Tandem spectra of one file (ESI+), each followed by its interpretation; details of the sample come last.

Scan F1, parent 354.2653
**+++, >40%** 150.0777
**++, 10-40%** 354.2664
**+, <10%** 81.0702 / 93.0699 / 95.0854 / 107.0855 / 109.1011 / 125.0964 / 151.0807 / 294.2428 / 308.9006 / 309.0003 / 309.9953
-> Ion C21H32N5+, likely [M]+ of C21H32N5; structure open. Estimated probability 0.76. Eluted at 3.6 min.
Chance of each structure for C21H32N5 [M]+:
- CC(C)=CCCC(C)=CCCC(C)=CCn1c[n+](C)c2ncnc(N)c21: 0.48
- not listed: 0.52

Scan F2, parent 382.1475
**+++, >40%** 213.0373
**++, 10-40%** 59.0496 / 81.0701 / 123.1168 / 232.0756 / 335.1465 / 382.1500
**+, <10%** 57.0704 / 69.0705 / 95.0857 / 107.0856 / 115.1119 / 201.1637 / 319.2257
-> Small ions: 123.1168 C9H15+, 81.0701 C6H9+, 59.0496 C3H7O+. Candidate ion formulas, none certain: C22H24NO3S+ 0.19. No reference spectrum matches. Eluted at 3.9 min.

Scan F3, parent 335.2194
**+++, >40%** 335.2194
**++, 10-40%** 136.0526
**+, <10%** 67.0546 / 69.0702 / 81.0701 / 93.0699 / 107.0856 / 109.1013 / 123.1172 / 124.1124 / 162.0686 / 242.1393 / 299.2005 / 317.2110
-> Small ions: 124.1124 C8H14N+, 123.1172 C9H15+, 81.0701 C6H9+. Formula: undetermined. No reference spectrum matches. Eluted at 3.7 min.

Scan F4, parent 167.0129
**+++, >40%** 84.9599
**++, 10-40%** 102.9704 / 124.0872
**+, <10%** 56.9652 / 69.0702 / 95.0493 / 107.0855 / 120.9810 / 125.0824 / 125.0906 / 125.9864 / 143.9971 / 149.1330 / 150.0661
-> Likely inorganic or metal-containing ion. Estimated probability 0.80. Eluted at 4.0 min.

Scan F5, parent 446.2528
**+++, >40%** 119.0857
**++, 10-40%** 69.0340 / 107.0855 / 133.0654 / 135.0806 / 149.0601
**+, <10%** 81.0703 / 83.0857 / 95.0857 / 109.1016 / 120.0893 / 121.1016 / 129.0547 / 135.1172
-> Ion C25H36NO6+, likely [M+NH4]+ of C25H32O6; structure open. A better scan would help confirm this. Estimated probability 0.82. Eluted at 3.9 min.
Chance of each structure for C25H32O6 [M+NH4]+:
- Cc1ccc(C2OC(C(O)CO)C3OC(c4ccc(C)c(C)c4)OC(C)C3O2)cc1C: 0.12
- Cc1ccc(C2OC3COC(c4ccc(C(C)C)cc4)OC3C(C(O)CO)O2)cc1C: 0.08
- Cc1ccc(C2OCC3OC(c4ccc(C(C)C)cc4)OC(C(O)CO)C3O2)cc1C: 0.05
- not listed: 0.75

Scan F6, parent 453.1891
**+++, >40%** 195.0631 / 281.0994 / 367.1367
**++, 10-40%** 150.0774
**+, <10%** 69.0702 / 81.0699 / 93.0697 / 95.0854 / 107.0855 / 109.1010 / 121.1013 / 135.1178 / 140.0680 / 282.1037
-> Ion C24H30NaO7+, likely [M+Na]+ of C24H30O7; structure open. A better scan would help confirm this. Estimated probability 0.74. Eluted at 3.8 min.

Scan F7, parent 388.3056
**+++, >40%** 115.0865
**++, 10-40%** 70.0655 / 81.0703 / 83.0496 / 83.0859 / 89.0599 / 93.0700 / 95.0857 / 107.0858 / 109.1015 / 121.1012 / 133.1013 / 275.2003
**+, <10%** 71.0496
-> Best ion formula, uncertain: C21H42NO5+. Estimated probability 0.77. Eluted at 3.8 min.

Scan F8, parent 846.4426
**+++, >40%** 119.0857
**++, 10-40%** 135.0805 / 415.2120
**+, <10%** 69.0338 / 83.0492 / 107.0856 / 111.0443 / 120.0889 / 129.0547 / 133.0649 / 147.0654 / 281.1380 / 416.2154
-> Best ion formula, uncertain: C48H64NO12+. Another ion of the same compound would help confirm this. Estimated probability 0.70. Eluted at 3.9 min.

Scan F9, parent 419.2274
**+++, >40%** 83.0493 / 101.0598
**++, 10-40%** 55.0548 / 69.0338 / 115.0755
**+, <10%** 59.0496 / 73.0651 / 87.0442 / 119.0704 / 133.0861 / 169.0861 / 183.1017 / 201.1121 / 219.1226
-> Ion C20H35O9+, likely [M+H]+ of C20H34O9; structure open. Estimated probability 0.82. Eluted at 3.8 min.

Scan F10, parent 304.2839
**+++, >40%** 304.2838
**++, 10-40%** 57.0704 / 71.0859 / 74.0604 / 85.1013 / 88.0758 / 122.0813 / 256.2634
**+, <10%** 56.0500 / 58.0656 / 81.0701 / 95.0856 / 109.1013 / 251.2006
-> Ion C17H38NO3+, likely [M+H]+ of C17H37NO3; structure open. Likely class: Organonitrogen compounds. Estimated probability 0.78. Eluted at 3.6 min.
Chance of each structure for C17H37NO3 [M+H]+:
- N,N-bis(2-hydroxyethyl)tridecan-1-amine oxide, CCCCCCCCCCCCC[N+]([O-])(CCO)CCO: 0.49
- not listed: 0.51

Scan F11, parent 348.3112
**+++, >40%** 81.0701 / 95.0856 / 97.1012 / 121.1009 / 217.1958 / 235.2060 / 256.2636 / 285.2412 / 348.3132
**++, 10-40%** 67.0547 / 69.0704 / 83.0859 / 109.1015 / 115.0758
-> Ion formula C19H42NO4+; adduct and structure open. A better scan would help confirm this. Estimated probability 0.93. Eluted at 3.7 min.

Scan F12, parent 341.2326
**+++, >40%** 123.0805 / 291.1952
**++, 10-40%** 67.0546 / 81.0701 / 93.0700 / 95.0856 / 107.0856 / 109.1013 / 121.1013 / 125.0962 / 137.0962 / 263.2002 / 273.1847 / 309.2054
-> Best ion formula, uncertain: C19H33O5+. A better scan would help confirm this. Estimated probability 0.83. Eluted at 4.0 min.

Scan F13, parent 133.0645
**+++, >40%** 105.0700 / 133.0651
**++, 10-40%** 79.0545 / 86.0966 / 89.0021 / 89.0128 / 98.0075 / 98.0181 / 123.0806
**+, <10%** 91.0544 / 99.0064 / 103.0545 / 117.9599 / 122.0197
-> Mass differences fit CO to 105.0700, CH2O to 103.0545, C2H2O to 91.0544. Small ions: 105.0700 C8H9+, 86.0966 C5H12N+, 79.0545 C6H7+. Often a marker: 86.0966 (leucine or isoleucine immonium); isomers are possible. Formula: undetermined. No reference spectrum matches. Eluted at 3.7 min.

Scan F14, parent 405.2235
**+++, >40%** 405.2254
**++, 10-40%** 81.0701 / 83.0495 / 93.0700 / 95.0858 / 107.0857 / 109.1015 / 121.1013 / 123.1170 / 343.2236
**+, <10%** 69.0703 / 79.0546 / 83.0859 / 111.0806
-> Best ion formula, uncertain: C21H34NaO6+. Another ion of the same compound would help confirm this. Estimated probability 0.88. Eluted at 3.9 min.

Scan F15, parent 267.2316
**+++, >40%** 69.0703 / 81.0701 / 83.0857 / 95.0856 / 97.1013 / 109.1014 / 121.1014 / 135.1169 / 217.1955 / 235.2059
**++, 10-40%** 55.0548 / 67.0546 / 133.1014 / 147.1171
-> Mass differences fit CH4O to 235.2059. Ion formula C17H31O2+; adduct and structure open. Estimated probability 1.00. Eluted at 3.7 min.

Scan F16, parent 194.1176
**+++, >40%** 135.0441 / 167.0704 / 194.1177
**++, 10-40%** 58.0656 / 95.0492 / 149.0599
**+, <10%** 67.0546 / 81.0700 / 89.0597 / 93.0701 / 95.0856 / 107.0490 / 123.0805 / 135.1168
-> Mass differences fit C2H7N to 149.0599, C3H9N to 135.0441. Ion C11H16NO2+, likely [M+H]+ of C11H15NO2; structure open. Estimated probability 0.73. Eluted at 3.9 min.

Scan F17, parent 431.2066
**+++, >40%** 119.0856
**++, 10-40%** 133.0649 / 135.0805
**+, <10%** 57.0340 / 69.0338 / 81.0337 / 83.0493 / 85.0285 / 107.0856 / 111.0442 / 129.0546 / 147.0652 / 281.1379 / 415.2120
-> Best ion formula, uncertain: C24H31O7+. Estimated probability 0.58. Eluted at 3.8 min.

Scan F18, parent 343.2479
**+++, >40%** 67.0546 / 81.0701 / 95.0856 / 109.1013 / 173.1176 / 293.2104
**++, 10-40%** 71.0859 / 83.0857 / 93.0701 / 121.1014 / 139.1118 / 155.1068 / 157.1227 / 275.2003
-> Tentatively the lipid FA 18:2;O3 methyl ester (C19H34O5, [M+H]+). Estimated probability 0.51. Eluted at 3.8 min.

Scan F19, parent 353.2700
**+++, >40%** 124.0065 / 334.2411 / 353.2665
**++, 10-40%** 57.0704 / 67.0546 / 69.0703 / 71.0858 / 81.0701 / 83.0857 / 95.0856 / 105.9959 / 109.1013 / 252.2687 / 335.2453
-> Small ions: 109.1013 C8H13+, 95.0856 C7H11+, 81.0701 C6H9+. Formula: undetermined. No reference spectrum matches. Eluted at 3.9 min.

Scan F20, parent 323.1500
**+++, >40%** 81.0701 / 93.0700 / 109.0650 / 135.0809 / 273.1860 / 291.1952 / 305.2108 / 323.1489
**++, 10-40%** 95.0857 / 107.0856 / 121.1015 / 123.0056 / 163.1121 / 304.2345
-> Best ion formula, uncertain: C17H23O6+. A better scan would help confirm this. Estimated probability 0.83. Eluted at 3.7 min.

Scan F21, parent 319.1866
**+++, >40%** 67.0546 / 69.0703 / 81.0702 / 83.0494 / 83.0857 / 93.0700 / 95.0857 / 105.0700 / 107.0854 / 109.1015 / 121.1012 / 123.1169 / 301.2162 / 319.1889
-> Best ion formula, uncertain: C17H28NaO4+. Estimated probability 0.50. Eluted at 3.9 min.

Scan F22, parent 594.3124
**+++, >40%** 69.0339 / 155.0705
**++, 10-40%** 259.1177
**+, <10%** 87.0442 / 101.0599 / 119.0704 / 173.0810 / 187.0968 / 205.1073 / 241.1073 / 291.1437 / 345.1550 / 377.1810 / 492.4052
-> Ion C27H48NO13+, likely [M+NH4]+ of C27H44O13; structure open. Likely class: Carboxylic acids and derivatives. Estimated probability 0.76. Eluted at 3.7 min.
Chance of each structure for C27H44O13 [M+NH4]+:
- CC(O)CC(=O)OC(C)CC(=O)OC(C)CC(=O)OC(C)CC(=O)OC(C)CC(=O)OC(C)CC(=O)OC(C)C (in silico): 0.12
- CCOC(=O)CC(C)OC(=O)CC(C)OC(=O)CC(C)OC(=O)CC(C)OC(=O)CC(C)OC(=O)CC(C)OC (in silico): 0.07
- not listed: 0.81

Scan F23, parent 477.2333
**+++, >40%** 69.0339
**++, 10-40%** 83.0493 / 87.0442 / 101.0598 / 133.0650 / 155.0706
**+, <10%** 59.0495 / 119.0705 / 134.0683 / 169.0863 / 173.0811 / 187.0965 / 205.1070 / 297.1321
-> Ion C22H37O11+, likely [M+H]+ of C22H36O11; structure open. Likely class: Carboxylic acids and derivatives. Estimated probability 0.90. Eluted at 3.6 min.

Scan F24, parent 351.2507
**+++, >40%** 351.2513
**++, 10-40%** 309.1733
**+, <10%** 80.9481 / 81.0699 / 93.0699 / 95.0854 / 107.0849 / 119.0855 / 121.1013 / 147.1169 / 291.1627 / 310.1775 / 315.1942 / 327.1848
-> Ion formula C21H35O4+; adduct and structure open. A better scan would help confirm this. Eluted at 4.0 min.

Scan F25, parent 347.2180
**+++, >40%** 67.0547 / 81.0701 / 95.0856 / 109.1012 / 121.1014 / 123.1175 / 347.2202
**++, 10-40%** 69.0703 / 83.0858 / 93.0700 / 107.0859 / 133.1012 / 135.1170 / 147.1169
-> Ion C19H32NaO4+, likely [M+Na]+ of C19H32O4; structure open. Estimated probability 0.80. Eluted at 3.9 min.

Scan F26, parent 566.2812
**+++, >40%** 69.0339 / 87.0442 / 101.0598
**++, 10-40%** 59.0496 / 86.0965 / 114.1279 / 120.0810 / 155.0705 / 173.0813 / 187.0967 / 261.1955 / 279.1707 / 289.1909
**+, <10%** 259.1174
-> Best ion formula, uncertain: C25H44NO13+. Estimated probability 0.51. Eluted at 3.6 min.

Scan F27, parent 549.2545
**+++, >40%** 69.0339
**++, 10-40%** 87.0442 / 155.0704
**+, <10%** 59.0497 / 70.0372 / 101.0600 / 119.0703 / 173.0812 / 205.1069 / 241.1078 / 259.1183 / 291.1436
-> Best ion formula, uncertain: C25H41O13+. Likely class: Carboxylic acids and derivatives. Estimated probability 0.80. Eluted at 3.7 min.

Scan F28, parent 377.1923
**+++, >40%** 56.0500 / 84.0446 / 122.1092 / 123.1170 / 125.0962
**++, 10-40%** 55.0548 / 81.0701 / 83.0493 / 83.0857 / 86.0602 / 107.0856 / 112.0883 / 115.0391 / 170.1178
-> Best ion formula, uncertain: C19H30NaO6+. A better scan would help confirm this. Estimated probability 0.80. Eluted at 3.9 min.

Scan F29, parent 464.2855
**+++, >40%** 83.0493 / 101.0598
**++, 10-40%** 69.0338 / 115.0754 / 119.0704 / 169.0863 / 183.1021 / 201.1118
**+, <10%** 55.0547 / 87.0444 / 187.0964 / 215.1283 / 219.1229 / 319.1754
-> Tentatively CCCCC(O)CC(=O)OC(CCC)CC(=O)OC(CC)CC(=O)OC(C)CC(=O)O or a related isomer (C22H38O9, [M+NH4]+). Estimated probability 0.50. Eluted at 3.8 min.

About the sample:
Source given for the study: environmental samples
MS platform: Q Exactive
Preparation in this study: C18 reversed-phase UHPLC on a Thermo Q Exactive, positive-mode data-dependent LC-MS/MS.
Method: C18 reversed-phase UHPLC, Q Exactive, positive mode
Study: EMP 500 Metabolomics
